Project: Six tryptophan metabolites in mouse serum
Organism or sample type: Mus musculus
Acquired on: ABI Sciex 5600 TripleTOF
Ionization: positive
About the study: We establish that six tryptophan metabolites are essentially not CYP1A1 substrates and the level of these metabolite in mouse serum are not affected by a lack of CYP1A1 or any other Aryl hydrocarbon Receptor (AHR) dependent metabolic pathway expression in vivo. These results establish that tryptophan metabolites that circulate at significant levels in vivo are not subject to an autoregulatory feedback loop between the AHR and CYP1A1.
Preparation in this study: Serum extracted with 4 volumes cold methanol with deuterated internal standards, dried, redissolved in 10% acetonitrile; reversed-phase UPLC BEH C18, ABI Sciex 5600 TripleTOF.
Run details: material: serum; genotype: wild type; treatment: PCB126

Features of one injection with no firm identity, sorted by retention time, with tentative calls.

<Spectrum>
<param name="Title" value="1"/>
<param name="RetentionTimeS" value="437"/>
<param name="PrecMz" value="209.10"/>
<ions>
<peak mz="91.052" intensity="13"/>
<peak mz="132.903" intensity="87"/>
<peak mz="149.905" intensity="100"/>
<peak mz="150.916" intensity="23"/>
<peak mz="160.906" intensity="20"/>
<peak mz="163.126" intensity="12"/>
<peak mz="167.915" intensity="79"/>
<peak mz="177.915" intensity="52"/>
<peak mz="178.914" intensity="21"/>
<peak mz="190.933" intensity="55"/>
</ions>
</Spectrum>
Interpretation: Reads as inorganic or metal-containing ion. Confidence 0.80.

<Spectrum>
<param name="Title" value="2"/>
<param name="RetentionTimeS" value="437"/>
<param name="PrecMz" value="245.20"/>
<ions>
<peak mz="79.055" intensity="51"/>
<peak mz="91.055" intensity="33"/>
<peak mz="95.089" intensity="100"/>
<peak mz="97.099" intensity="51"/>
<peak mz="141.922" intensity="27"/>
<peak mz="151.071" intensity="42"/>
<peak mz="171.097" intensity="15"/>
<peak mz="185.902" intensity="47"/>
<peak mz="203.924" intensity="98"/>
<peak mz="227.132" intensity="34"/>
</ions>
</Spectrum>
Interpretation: Reads as inorganic or metal-containing ion. This scan alone may not settle the call. Confidence 0.78.

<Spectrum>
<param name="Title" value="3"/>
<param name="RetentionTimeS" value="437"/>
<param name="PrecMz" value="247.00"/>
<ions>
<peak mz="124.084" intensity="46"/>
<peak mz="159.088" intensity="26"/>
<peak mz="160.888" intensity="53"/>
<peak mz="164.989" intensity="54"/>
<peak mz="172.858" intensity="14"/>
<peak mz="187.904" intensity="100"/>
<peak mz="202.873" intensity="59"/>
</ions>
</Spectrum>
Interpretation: Reads as inorganic or metal-containing ion. This scan alone may not settle the call. Confidence 0.78.

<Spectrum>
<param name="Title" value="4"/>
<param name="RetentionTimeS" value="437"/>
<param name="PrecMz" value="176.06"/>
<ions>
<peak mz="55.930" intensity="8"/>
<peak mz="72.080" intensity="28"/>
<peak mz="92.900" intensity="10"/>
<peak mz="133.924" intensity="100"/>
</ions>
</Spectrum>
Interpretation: Reads as inorganic or metal-containing ion. This scan alone may not settle the call. Confidence 0.78.

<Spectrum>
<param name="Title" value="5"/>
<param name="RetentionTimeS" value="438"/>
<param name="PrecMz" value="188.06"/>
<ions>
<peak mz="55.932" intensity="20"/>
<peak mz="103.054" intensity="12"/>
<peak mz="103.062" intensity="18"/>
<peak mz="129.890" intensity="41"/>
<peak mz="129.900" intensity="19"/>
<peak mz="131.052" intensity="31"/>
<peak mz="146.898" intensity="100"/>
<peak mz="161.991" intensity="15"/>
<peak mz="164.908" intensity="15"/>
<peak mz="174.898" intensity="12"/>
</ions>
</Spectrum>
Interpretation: Reads as inorganic or metal-containing ion. This scan alone may not settle the call. Confidence 0.78.

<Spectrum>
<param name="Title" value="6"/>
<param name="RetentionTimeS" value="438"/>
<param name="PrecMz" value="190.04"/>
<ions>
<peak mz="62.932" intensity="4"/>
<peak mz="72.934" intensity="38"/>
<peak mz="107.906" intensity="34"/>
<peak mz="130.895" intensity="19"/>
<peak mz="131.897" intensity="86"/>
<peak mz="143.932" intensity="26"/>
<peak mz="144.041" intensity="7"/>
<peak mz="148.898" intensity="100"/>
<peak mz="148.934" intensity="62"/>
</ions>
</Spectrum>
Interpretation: Reads as inorganic or metal-containing ion. Confidence 0.80.

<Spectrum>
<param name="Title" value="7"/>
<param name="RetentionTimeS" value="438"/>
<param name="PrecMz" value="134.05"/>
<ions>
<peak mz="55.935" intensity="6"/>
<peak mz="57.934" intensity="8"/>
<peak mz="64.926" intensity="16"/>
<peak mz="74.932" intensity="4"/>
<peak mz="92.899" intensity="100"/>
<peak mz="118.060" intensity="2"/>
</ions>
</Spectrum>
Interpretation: Reads as inorganic or metal-containing ion. Confidence 0.80.

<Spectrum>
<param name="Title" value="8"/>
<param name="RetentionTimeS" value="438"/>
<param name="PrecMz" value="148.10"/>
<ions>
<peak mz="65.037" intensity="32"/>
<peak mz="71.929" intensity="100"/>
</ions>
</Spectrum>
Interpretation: Reads as inorganic or metal-containing ion. This scan alone may not settle the call. Confidence 0.78.

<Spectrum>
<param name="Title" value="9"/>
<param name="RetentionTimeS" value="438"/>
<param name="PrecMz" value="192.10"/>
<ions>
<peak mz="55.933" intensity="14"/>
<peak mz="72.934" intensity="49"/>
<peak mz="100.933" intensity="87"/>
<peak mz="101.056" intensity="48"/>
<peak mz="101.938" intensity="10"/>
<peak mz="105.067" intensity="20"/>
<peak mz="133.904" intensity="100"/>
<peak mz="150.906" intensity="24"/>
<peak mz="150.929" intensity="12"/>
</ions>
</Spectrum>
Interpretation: Reads as inorganic or metal-containing ion. This scan alone may not settle the call. Confidence 0.78.

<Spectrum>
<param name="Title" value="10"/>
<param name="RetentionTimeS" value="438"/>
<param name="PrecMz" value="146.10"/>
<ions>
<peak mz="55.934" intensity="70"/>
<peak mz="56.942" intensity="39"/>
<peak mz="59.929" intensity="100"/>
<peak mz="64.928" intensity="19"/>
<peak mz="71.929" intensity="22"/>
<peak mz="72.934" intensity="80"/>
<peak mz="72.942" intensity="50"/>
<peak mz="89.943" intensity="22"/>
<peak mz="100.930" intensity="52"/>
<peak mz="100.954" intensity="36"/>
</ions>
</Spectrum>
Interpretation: Reads as inorganic or metal-containing ion. Confidence 0.80.

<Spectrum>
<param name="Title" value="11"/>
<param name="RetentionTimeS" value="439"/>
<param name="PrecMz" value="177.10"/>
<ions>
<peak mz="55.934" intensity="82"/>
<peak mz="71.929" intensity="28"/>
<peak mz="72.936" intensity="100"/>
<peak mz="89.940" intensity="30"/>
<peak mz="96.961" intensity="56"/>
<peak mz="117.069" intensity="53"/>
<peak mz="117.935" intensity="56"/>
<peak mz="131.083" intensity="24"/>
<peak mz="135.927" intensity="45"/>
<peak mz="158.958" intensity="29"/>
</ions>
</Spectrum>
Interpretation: Reads as inorganic or metal-containing ion. Confidence 0.80.

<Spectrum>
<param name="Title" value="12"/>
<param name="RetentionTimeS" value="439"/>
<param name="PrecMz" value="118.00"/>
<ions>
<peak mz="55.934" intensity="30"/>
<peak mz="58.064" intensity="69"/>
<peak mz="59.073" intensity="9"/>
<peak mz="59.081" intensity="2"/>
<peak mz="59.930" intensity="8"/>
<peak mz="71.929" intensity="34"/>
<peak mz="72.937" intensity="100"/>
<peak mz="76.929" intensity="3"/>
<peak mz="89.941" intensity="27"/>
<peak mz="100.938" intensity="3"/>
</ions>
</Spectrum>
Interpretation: Reads as inorganic or metal-containing ion. Confidence 0.80.

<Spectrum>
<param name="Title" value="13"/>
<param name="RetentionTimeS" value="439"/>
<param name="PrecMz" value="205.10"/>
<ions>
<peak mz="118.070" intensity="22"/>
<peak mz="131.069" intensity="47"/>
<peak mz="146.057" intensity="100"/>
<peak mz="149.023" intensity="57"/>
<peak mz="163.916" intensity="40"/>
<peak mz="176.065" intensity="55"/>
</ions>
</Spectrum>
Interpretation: Reads as inorganic or metal-containing ion. This scan alone may not settle the call. Confidence 0.78.

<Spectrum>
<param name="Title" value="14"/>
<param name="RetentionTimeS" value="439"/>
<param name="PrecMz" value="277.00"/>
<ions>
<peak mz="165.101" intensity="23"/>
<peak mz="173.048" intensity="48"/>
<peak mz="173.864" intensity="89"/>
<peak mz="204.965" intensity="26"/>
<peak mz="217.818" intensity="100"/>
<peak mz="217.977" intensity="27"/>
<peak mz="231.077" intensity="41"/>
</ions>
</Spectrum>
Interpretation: Reads as inorganic or metal-containing ion. This scan alone may not settle the call. Confidence 0.78.

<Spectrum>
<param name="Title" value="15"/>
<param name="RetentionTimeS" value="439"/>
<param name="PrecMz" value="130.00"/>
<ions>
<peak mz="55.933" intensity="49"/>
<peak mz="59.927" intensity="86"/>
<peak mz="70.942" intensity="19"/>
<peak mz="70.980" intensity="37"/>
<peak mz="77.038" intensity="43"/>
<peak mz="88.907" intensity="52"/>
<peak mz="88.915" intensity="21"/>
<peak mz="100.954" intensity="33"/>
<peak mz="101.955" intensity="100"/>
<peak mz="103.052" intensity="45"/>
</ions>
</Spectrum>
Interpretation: Reads as inorganic or metal-containing ion. This scan alone may not settle the call. Confidence 0.78.

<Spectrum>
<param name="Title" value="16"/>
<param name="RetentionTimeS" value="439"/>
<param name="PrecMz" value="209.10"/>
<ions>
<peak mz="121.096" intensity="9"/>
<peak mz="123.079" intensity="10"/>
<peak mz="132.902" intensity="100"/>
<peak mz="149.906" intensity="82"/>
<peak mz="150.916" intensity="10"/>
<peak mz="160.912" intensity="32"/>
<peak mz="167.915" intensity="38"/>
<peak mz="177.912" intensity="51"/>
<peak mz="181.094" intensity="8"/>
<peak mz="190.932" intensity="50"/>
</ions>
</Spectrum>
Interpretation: Reads as inorganic or metal-containing ion. Confidence 0.80.

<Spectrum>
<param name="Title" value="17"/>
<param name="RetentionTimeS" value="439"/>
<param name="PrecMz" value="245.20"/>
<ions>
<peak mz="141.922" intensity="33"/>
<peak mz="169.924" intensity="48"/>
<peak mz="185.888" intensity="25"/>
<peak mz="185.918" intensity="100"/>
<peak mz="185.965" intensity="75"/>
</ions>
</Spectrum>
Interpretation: Reads as inorganic or metal-containing ion. This scan alone may not settle the call. Confidence 0.78.

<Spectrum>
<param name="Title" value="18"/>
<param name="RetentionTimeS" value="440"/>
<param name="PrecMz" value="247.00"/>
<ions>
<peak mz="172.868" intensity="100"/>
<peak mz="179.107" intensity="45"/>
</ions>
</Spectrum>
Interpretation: Reads as inorganic or metal-containing ion. This scan alone may not settle the call. Confidence 0.78.

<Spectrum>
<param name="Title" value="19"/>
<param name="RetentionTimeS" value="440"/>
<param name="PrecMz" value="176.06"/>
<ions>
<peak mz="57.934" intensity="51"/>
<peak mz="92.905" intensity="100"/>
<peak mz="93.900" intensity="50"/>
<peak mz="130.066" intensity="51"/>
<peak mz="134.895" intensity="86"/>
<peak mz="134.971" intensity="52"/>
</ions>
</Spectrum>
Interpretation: Reads as inorganic or metal-containing ion. This scan alone may not settle the call. Confidence 0.78.

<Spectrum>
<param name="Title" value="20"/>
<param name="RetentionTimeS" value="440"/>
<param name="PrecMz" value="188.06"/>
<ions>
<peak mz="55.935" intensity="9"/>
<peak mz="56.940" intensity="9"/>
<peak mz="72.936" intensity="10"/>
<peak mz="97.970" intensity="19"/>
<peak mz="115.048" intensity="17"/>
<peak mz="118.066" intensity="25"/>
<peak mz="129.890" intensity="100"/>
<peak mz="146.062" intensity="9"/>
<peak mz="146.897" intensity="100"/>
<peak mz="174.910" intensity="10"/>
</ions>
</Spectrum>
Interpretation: Reads as inorganic or metal-containing ion. Confidence 0.80.

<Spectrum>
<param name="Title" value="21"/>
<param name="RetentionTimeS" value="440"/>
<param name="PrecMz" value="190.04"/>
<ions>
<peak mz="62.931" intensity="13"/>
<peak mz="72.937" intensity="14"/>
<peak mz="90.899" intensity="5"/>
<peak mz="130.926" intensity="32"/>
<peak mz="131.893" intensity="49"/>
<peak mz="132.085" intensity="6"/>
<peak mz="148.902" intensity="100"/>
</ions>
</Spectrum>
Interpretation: Reads as inorganic or metal-containing ion. Confidence 0.80.

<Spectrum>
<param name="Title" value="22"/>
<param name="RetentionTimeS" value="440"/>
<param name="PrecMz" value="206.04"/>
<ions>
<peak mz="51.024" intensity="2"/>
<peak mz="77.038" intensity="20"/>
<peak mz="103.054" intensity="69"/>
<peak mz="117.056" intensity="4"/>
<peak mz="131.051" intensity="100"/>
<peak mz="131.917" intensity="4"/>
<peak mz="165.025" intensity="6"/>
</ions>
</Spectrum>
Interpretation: Reads as inorganic or metal-containing ion. This scan alone may not settle the call. Confidence 0.78. The spectrum may be mixed.

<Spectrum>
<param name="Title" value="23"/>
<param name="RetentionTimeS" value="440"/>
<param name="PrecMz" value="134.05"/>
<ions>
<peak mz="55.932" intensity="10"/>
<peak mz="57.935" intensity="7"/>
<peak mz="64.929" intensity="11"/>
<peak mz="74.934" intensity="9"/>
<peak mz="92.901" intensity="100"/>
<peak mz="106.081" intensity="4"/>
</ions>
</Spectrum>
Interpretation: Reads as inorganic or metal-containing ion. Confidence 0.80.

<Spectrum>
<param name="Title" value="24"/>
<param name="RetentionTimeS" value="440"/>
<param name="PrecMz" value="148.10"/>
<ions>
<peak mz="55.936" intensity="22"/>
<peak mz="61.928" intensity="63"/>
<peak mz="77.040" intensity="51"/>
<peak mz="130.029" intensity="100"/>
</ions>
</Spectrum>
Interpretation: Reads as inorganic or metal-containing ion. This scan alone may not settle the call. Confidence 0.78.

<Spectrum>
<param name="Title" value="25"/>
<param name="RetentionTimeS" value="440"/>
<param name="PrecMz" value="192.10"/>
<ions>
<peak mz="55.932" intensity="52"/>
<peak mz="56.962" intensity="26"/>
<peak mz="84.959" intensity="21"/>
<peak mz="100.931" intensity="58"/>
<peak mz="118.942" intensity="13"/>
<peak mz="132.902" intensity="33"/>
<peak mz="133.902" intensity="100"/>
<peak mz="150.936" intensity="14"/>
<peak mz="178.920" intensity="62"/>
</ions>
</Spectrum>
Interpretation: Reads as inorganic or metal-containing ion. Confidence 0.80.

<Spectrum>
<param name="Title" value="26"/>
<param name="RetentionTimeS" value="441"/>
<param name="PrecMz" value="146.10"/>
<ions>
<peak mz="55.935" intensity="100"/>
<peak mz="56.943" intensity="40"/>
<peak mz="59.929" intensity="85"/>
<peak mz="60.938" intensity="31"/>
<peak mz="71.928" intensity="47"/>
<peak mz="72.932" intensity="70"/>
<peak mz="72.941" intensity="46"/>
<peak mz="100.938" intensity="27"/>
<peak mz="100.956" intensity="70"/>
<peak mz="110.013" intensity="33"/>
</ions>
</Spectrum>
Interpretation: Reads as inorganic or metal-containing ion. Confidence 0.80.

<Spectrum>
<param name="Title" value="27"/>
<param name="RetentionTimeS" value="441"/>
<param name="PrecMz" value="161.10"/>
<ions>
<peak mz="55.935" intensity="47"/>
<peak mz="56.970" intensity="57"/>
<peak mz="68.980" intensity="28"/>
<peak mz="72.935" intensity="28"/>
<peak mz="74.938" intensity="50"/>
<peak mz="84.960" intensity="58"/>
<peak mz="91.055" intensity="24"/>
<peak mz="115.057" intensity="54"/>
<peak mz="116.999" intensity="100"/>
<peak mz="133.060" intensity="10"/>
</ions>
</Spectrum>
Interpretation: Reads as inorganic or metal-containing ion. This scan alone may not settle the call. Confidence 0.78.

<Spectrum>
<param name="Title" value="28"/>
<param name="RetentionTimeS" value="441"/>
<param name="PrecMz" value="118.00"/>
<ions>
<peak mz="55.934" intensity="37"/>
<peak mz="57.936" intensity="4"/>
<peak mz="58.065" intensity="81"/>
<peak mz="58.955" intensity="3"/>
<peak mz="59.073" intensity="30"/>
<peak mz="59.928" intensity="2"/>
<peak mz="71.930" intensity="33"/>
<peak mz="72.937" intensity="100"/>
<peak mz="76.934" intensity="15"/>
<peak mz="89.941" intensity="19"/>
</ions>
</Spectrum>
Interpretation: Reads as inorganic or metal-containing ion. Confidence 0.80.

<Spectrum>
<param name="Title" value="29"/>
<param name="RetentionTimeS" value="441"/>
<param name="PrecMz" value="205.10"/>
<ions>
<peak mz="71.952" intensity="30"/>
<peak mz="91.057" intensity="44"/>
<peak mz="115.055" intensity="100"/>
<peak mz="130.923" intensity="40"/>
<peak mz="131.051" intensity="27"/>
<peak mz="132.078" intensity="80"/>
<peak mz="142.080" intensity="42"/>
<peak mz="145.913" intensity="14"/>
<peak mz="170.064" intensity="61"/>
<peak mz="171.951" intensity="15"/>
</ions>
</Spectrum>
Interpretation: Reads as inorganic or metal-containing ion. This scan alone may not settle the call. Confidence 0.78.

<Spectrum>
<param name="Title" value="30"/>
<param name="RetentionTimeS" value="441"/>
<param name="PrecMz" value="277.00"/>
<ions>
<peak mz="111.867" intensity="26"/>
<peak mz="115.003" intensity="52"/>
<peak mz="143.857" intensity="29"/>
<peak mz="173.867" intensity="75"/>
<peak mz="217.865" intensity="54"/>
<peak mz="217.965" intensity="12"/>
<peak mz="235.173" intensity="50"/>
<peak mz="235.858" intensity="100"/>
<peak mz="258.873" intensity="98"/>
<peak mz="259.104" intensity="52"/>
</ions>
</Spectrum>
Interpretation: Reads as inorganic or metal-containing ion. This scan alone may not settle the call. Confidence 0.78.

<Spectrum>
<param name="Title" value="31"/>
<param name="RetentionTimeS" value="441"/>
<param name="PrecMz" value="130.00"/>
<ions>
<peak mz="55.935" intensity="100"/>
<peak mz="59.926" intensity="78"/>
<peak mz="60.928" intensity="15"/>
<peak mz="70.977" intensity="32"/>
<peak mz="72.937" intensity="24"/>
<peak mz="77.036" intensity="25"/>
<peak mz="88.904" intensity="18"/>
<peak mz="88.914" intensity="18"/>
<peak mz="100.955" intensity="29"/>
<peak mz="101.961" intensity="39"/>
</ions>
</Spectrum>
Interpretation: Reads as inorganic or metal-containing ion. Confidence 0.80.

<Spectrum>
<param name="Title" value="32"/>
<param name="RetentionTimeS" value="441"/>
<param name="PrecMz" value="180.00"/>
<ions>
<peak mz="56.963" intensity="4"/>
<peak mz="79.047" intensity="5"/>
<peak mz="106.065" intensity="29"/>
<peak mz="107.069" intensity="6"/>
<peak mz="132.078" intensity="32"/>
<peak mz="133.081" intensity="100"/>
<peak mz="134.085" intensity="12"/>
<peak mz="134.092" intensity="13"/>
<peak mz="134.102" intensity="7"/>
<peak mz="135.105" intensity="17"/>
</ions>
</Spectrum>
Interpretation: Reads as inorganic or metal-containing ion. This scan alone may not settle the call. Confidence 0.78. The spectrum may be mixed.

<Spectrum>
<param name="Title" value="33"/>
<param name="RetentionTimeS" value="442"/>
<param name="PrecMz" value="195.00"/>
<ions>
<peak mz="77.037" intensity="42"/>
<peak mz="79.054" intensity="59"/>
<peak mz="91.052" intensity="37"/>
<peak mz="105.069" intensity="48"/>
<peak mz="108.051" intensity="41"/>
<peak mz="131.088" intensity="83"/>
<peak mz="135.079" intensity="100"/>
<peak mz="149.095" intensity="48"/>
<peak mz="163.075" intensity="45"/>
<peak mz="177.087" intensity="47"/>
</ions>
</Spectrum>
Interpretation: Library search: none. No formula scored well.

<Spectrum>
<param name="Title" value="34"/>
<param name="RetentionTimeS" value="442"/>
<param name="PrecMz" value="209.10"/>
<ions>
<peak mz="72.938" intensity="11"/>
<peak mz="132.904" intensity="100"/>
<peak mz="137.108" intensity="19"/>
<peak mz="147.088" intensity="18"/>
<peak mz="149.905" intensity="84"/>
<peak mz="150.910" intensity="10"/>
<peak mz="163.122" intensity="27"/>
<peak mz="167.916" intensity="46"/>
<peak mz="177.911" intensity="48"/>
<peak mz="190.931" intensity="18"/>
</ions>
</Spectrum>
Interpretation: Reads as inorganic or metal-containing ion. Confidence 0.80.
